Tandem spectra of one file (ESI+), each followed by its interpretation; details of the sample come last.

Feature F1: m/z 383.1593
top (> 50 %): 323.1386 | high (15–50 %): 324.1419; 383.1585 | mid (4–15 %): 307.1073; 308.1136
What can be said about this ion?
Tentative composition C21H23N2O5+. tR 1137 s.
Assigned peaks: 383.1585: C21H23N2O5+ (precursor); 323.1386: C19H19N2O3+ loss of C2H4O2; 307.1073: C18H15N2O3+ loss of C3H8O2

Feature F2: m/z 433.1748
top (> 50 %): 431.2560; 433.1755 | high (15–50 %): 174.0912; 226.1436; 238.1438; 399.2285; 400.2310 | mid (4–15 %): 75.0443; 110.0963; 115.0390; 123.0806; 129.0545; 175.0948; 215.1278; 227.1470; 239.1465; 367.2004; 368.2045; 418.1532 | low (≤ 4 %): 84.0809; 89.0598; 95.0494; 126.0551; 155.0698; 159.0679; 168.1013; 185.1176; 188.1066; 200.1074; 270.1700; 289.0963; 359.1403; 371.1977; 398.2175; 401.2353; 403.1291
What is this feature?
Tentative composition C23H26N2NaO5+. This ion alone may not settle the call. tR 1138 s.

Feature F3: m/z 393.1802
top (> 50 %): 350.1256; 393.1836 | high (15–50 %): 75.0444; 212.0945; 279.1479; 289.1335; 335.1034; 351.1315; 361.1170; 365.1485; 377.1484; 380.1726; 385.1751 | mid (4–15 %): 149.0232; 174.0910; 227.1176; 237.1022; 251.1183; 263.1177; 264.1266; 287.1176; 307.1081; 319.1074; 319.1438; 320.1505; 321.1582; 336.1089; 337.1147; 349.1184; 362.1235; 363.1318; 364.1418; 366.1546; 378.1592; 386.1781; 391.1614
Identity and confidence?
Tentative composition C23H25N2O4+. This scan alone may not settle the call. tR 1139 s.
Assigned peaks: 393.1836: C23H25N2O4+ (precursor); 380.1726: C22H24N2O4+•; 378.1592: C22H22N2O4+•; 377.1484: C22H21N2O4+ loss of CH4; 365.1485: C21H21N2O4+ loss of C2H4; 350.1256: C20H18N2O4+•; 349.1184: C20H17N2O4+ loss of C3H8; 336.1089: C19H16N2O4+•; 335.1034: C19H15N2O4+ loss of C4H10; 321.1582: C20H21N2O2+ loss of C3H4O2; 319.1438: C20H19N2O2+ loss of C3H6O2; 319.1074: C19H15N2O3+ loss of C4H10O; 307.1081: C18H15N2O3+ loss of C5H10O; 289.1335: C19H17N2O+; 287.1176: C19H15N2O+; 279.1479: C18H19N2O+; 263.1177: C17H15N2O+; 251.1183: C16H15N2O+; 237.1022: C15H13N2O+; 227.1176: C14H15N2O+; 212.0945: C13H12N2O+•; 174.0910: C11H12NO+; 149.0232: C8H5O3+; 75.0444: C3H7O2+

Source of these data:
Sample origin: Mitragyna speciosa
MS platform: Q Exactive Plus
Sample: material: leaf; strain: red vein; method: positive mode, Q Exactive Plus
Dataset: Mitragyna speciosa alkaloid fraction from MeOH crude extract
